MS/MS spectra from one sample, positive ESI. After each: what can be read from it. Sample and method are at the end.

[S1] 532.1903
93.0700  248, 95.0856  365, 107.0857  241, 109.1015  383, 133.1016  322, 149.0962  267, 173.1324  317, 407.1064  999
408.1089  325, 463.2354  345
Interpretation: Formula candidates: C37H26NO3+, score 0.72. Assuming C37H26NO3+: peaks explained: 107.0857 C8H11+, 95.0856 C7H11+, 93.0700 C7H9+. Retention time: 4.2 min.

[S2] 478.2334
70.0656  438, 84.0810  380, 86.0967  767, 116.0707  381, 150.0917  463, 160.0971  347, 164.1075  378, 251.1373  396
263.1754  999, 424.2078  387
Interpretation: Small ions: 164.1075 C10H14NO+, 160.0971 C7H14NO3+, 150.0917 C9H12NO+, 116.0707 C5H10NO2+, 86.0967 C5H12N+, 84.0810 C5H10N+, 70.0656 C4H8N+. Formula candidates: C27H32N3O5+, score 0.33. Retention time: 0.7 min.

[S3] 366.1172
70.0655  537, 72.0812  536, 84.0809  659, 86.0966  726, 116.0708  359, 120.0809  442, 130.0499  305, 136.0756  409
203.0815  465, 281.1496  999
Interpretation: Small ions: 130.0499 C5H8NO3+, 120.0809 C8H10N+, 116.0708 C5H10NO2+, 86.0966 C5H12N+, 84.0809 C5H10N+, 72.0812 C4H10N+, 70.0655 C4H8N+. Retention time: 1.5 min.

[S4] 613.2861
126.0223  346 C2H8NO3S+, 140.0683  245, 162.0551  977 C9H8NO2+, 190.0504  238 C10H8NO3+, 208.0614  600 C10H10NO4+, 319.2411  186, 337.2519  491, 462.2682  999 C22H40NO9+ loss of C4H9NOS2
463.2719  305, 480.2785  316 C22H42NO10+ loss of C4H7NS2
Interpretation: Tentatively 3-Sulfocholyltaurine, CC(CCC(=O)NCCS(=O)(=O)O)C1CCC2C3C(O)CC4CC(OS(=O)(=O)O)CCC4(C)C3CC(O)C12C or a related isomer (C26H45NO10S2, [M+NH4]+). Class: Steroids and steroid derivatives. Estimated probability 0.52. Retention time: 4.6 min.
Chance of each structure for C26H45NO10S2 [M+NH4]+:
  3-Sulfocholyltaurine, CC(CCC(=O)NCCS(=O)(=O)O)C1CCC2C3C(O)CC4CC(OS(=O)(=O)O)CCC4(C)C3CC(O)C12C, p=0.14
  CC(CCC(=O)NCCS(=O)(=O)O)C1CCC2C3C(OS(=O)(=O)O)CC4CC(O)CCC4(C)C3CC(O)C12C, p=0.07
  CC(CCC(=O)NCCS(=O)(=O)O)C1CCC2C3C(O)CC4CC(O)CCC4(C)C3CC(OS(=O)(=O)O)C12C (in silico), p=0.03
  none of these, p=0.76

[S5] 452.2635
81.0701  111 C6H9+, 95.0856  123 C7H11+, 109.1011  101 C8H13+, 141.0656  92, 161.0963  95 C11H13O+, 175.1194  101, 215.1433  999 C15H19O+, 216.1469  192
381.2052  83 C24H29O4+ loss of H9NO3, 399.2162  149 C24H31O5+ loss of 2 H2O + NH3
Interpretation: Tentative composition C24H38NO7+. Estimated probability 0.53. Retention time: 3.7 min.

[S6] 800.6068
319.2420  61 C24H31+, 337.2522  365 C24H33O+, 338.2557  102, 355.2632  999 C24H35O2+, 356.2666  280, 357.2785  207 C24H37O2+, 373.2737  665 C24H37O3+, 374.2771  181
408.3106  668 C24H42NO4+, 409.3136  193
Interpretation: Tentative composition C48H82NO8+. This ion alone may not settle the call. Estimated probability 0.66. Retention time: 5.0 min.

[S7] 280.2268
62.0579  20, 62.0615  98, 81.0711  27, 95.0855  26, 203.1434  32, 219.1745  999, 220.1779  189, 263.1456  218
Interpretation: Formula candidates: C17H30NO2+, score 0.41. Retention time: 3.5 min.

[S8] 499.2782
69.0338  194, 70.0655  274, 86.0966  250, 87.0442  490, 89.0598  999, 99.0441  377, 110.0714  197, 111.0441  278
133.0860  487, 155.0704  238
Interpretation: Small ions: 155.0704 C8H11O3+, 133.0860 C6H13O3+, 111.0441 C6H7O2+, 99.0441 C5H7O2+, 89.0598 C4H9O2+, 87.0442 C4H7O2+, 86.0966 C5H12N+, 70.0655 C4H8N+, 69.0338 C4H5O+. Retention time: 2.2 min.

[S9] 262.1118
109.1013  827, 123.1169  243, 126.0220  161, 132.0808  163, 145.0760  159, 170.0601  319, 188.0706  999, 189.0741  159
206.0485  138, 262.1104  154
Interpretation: Tentative composition C11H20NO4S+. Retention time: 1.6 min.

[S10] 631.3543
69.0338  156 C4H5O+, 87.0442  383 C4H7O2+, 89.0598  999 C4H9O2+, 99.0441  320 C5H7O2+, 103.0390  403 C4H7O3+, 111.0441  185 C6H7O2+, 125.0598  81 C7H9O2+, 133.0859  526 C6H13O3+
155.0703  187 C8H11O3+, 177.1122  104 C8H17O4+
Interpretation: Likely formula C28H54O15 ([M+H]+, ion C28H55O15+). Estimated probability 0.84. Retention time: 2.5 min.
Chance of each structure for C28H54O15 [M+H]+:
  OCCOCCOCCOCCOCCOCCOC1COC2C(OCCOCCOCCOCCOCCO)COC12 (in silico), p=0.17
  none of these, p=0.83

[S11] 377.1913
70.0655  376 C4H8N+, 72.0812  283 C4H10N+, 84.0810  419 C5H10N+, 86.0966  440 C5H12N+, 116.0707  461 C5H10NO2+, 150.0916  255 C9H12NO+, 216.1233  643 C10H18NO4+ loss of C6H11NO4, 293.1492  999 C15H21N2O4+ loss of CH8O4
341.1712  989 C16H25N2O6+ loss of 2 H2O, 359.1814  232 C16H27N2O7+ loss of H2O
Interpretation: Likely formula C16H28N2O8 ([M+H]+, ion C16H29N2O8+). Class: Carboxylic acids and derivatives. Estimated probability 0.88. Retention time: 0.7 min.
Chance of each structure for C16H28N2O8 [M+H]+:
  CC(C)C(NCC(=O)C(O)C(O)C(O)CO)C(=O)N1CCCC1C(=O)O (in silico), p=0.09
  CC(C)C(NCC1(O)OC(CO)C(O)C1O)C(=O)N1CCCC1C(=O)O (in silico), p=0.05
  none of these, p=0.86

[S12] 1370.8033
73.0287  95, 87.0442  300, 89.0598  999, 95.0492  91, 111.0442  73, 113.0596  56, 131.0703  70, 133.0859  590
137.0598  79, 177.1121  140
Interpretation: Small ions: 131.0703 C6H11O3+, 111.0442 C6H7O2+, 95.0492 C6H7O+, 89.0598 C4H9O2+, 87.0442 C4H7O2+, 73.0287 C3H5O2+. Retention time: 3.0 min.

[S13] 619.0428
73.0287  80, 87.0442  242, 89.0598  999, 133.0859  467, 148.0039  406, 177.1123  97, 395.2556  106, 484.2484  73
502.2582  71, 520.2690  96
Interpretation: Small ions: 89.0598 C4H9O2+, 87.0442 C4H7O2+, 73.0287 C3H5O2+. Retention time: 3.3 min.

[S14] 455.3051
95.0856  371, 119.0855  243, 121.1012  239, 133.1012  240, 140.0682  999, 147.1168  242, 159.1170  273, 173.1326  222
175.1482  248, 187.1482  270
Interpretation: Small ions: 173.1326 C13H17+, 159.1170 C12H15+, 147.1168 C11H15+, 133.1012 C10H13+, 121.1012 C9H13+, 119.0855 C9H11+, 95.0856 C7H11+. Retention time: 4.6 min.

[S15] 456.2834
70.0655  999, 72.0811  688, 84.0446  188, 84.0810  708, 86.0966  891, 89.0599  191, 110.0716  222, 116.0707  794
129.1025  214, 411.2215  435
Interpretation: Small ions: 129.1025 C6H13N2O+, 116.0707 C5H10NO2+, 89.0599 C4H9O2+, 86.0966 C5H12N+, 84.0810 C5H10N+, 84.0446 C4H6NO+, 72.0811 C4H10N+, 70.0655 C4H8N+. Retention time: 2.0 min.

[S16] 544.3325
70.0655  278, 72.0812  205, 86.0966  302, 87.0442  471 C4H7O2+, 89.0598  999 C4H9O2+, 99.0441  361 C5H7O2+, 111.0441  274 C6H7O2+, 133.0859  682 C6H13O3+
155.0703  270 C8H11O3+, 499.2755  489 C22H43O12+ loss of C2H7N
Interpretation: Tentative composition C24H50NO12+. Estimated probability 0.75. Retention time: 2.2 min.

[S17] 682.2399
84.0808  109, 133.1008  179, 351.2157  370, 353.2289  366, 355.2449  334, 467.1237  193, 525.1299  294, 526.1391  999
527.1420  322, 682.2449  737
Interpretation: Small ions: 133.1008 C10H13+, 84.0808 C5H10N+. Retention time: 4.0 min.

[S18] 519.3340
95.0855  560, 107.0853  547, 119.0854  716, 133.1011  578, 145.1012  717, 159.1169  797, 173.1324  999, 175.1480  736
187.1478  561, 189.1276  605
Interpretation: Small ions: 173.1324 C13H17+, 159.1169 C12H15+, 145.1012 C11H13+, 133.1011 C10H13+, 119.0854 C9H11+, 107.0853 C8H11+, 95.0855 C7H11+. Retention time: 3.5 min.

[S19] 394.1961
70.0654  173 C4H8N+, 86.0965  877 C5H12N+, 120.0807  241 C8H10N+, 123.1168  999 C9H15+, 126.0220  197, 156.0769  192 C6H10N3O2+, 166.0862  193 C9H12NO2+, 187.1330  166 C10H19O3+
225.1483  253 C13H21O3+ loss of C6H7N3O3, 229.1183  186 C10H17N2O4+ loss of C9H11NO2
Interpretation: Tentative composition C19H28N3O6+. Estimated probability 0.58. Retention time: 2.4 min.
Chance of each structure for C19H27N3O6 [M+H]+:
  Leu-Asp-Phe, CC(C)CC(N)C(=O)NC(CC(=O)O)C(=O)NC(Cc1ccccc1)C(=O)O, p=0.32
  Asp-Leu-Phe, CC(C)CC(NC(=O)C(N)CC(=O)O)C(=O)NC(Cc1ccccc1)C(=O)O, p=0.09
  none of these, p=0.59

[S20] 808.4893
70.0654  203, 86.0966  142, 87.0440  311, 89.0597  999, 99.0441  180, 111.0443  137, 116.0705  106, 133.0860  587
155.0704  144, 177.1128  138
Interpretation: Small ions: 155.0704 C8H11O3+, 133.0860 C6H13O3+, 116.0705 C5H10NO2+, 111.0443 C6H7O2+, 99.0441 C5H7O2+, 89.0597 C4H9O2+, 87.0440 C4H7O2+, 86.0966 C5H12N+, 70.0654 C4H8N+. Retention time: 2.7 min.

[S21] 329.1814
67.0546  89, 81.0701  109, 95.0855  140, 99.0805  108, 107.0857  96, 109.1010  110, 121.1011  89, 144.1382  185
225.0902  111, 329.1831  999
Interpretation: Small ions: 121.1011 C9H13+, 109.1010 C8H13+, 107.0857 C8H11+, 99.0805 C6H11O+, 95.0855 C7H11+, 81.0701 C6H9+, 67.0546 C5H7+. Formula candidates: C14H25N4O5+, score 0.27. Retention time: 3.5 min.

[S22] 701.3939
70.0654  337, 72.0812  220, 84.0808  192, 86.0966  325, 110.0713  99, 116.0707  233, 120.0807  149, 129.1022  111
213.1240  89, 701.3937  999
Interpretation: Small ions: 120.0807 C8H10N+, 116.0707 C5H10NO2+, 110.0713 C5H8N3+, 86.0966 C5H12N+, 84.0808 C5H10N+, 72.0812 C4H10N+, 70.0654 C4H8N+. Retention time: 2.7 min.

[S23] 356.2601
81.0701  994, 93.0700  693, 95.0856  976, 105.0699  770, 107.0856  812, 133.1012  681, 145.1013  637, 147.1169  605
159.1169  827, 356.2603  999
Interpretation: Small ions: 159.1169 C12H15+, 147.1169 C11H15+, 145.1013 C11H13+, 133.1012 C10H13+, 107.0856 C8H11+, 105.0699 C8H9+, 95.0856 C7H11+, 93.0700 C7H9+, 81.0701 C6H9+. Formula candidates: C23H34NO2+, score 0.39. Retention time: 3.8 min.

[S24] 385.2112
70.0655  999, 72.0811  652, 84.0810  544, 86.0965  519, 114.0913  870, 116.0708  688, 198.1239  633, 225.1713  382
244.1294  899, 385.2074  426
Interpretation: Small ions: 116.0708 C5H10NO2+, 86.0965 C5H12N+, 84.0810 C5H10N+, 72.0811 C4H10N+, 70.0655 C4H8N+. Retention time: 0.8 min.

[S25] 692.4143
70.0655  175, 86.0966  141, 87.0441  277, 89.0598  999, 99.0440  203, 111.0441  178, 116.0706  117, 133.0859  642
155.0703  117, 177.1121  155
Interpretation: Small ions: 155.0703 C8H11O3+, 116.0706 C5H10NO2+, 111.0441 C6H7O2+, 89.0598 C4H9O2+, 87.0441 C4H7O2+, 86.0966 C5H12N+, 70.0655 C4H8N+. Formula candidates: C34H63NO11P+, score 0.17. Retention time: 2.5 min.

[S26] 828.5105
70.0655  50, 72.0810  31, 86.0964  38, 87.0441  235 C4H7O2+, 89.0598  999 C4H9O2+ (piece *CCOCCO), 90.0630  36, 131.0704  58 C6H11O3+, 133.0859  640 C6H13O3+ (piece *CCOCCOCCO)
177.1122  143 C8H17O4+ (piece *CCOCCOCCOCCO), 447.3458  39
Interpretation: Likely OCCOCCOCCOCCOCCOCCOCCOCCOCCOCCOCCOCCOCCOCCOCCOCCOCCOCCO (C36H74O19, [M+NH4]+). Class: Organooxygen compounds. Estimated probability 0.70. Retention time: 2.9 min.
Chance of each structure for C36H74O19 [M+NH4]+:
  OCCOCCOCCOCCOCCOCCOCCOCCOCCOCCOCCOCCOCCOCCOCCOCCOCCOCCO, p=0.70
  none of these, p=0.30

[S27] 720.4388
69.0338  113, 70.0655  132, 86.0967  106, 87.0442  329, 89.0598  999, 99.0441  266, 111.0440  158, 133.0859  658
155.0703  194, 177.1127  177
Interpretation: Small ions: 155.0703 C8H11O3+, 99.0441 C5H7O2+, 89.0598 C4H9O2+, 87.0442 C4H7O2+, 86.0967 C5H12N+, 70.0655 C4H8N+, 69.0338 C4H5O+. Formula candidates: C32H66NO16+, score 0.32. Retention time: 2.6 min.

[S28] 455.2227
95.0856  139 C7H11+, 107.0855  122 C8H11+, 119.0855  93 C9H11+, 133.1012  96 C10H13+, 159.1170  107 C12H15+, 173.1328  110 C13H17+, 175.1482  98 C13H19+, 211.0941  257 C9H16NaO4+
267.1201  196 C12H20NaO5+ loss of C9H16O4, 455.2243  999 precursor
Interpretation: Tentative composition C21H36NaO9+. This scan alone may not settle the call. Estimated probability 0.63. Retention time: 3.9 min.

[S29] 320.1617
70.0655  584 C4H8N+, 72.0811  188 C4H10N+, 84.0809  399 C5H10N+, 86.0966  450 C5H12N+, 116.0707  999 C5H10NO2+, 120.0808  400 C8H10N+, 127.0867  205 C6H11N2O+ loss of C10H11NO3, 143.1179  150 C7H15N2O+ loss of C9H7NO3
177.1023  280 C10H13N2O+ loss of C6H9NO3, 221.1288  157 C12H17N2O2+ loss of C4H5NO2
Interpretation: Likely Gly-Phe-Pro, NCC(=O)NC(Cc1ccccc1)C(=O)N1CCCC1C(=O)O or a close isomer (C16H21N3O4, [M+H]+). Estimated probability 0.73. Retention time: 1.9 min.
Chance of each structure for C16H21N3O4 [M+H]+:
  Gly-Phe-Pro, NCC(=O)NC(Cc1ccccc1)C(=O)N1CCCC1C(=O)O, p=0.73
  none of these, p=0.27

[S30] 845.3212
84.0808  300 C5H10N+, 116.0709  56 C5H10NO2+, 129.1023  999 C6H13N2O+, 138.0553  255 C7H8NO2+, 144.0656  45 C6H10NO3+, 195.1126  194, 240.1345  44 C11H18N3O3+, 258.1447  121 C11H20N3O4+
290.1716  194 C12H24N3O5+, 562.2724  108
Interpretation: Tentative composition C31H54N6O19P+. Estimated probability 0.57. Retention time: 1.0 min.
Chance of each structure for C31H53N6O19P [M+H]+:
  CC(=O)NC1C(O)OC(COP(=O)(O)O)C(O)C1OC(C)C(=O)NC(C)C(=O)NC(CCC(=O)NC(CCCCN)C(=O)NC(C)C(=O)OC(C)C(=O)O)C(=O)O (in silico), p=0.06
  CC(=O)NC1C(OP(=O)(O)O)OC(CO)C(O)C1OC(C)C(=O)NC(C)C(=O)NC(CCC(=O)NC(CCCCN)C(=O)NC(C)C(=O)OC(C)C(=O)O)C(=O)O (in silico), p=0.04
  none of these, p=0.90

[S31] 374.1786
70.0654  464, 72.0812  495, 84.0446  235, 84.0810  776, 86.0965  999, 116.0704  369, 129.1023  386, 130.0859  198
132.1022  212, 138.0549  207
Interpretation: Small ions: 132.1022 C6H14NO2+, 129.1023 C6H13N2O+, 116.0704 C5H10NO2+, 86.0965 C5H12N+, 84.0810 C5H10N+, 84.0446 C4H6NO+, 72.0812 C4H10N+, 70.0654 C4H8N+. Retention time: 1.1 min.

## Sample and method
Species: Mus musculus
Acquired on: Q Exactive
Study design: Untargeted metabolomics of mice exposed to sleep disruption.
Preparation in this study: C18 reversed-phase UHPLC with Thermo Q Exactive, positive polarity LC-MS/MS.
Strain: C57BL/6N
Method: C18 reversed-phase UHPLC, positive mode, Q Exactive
Treatment: sleep disruption (group not specified)
Dataset: ONR MouseStudy
